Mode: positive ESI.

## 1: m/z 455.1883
87.045:7[C4H7O2+] 89.060:14[C4H9O2+] 149.071:13 155.070:22 156.074:10 173.081:13 217.107:8 219.076:15 220.079:14 455.188:100[precursor]
Result: [2M+Na]+ of C10H16O5; best candidate, uncertain: Lactone G (AA-DEG), O=C1CCCCC(=O)OCCOCCO1. Another ion of the same compound would help confirm this. Elutes at 217 s.

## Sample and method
Sample origin: Homo sapiens
Instrument: Q Exactive
Preparation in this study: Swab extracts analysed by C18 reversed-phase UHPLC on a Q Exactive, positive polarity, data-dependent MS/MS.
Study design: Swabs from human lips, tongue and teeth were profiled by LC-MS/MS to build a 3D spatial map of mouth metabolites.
Method: C18 RP-UHPLC, Q Exactive, positive mode
Material: mouth swab
Data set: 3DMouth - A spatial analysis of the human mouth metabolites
Tags: Human, Swab, Mouth, Teeth
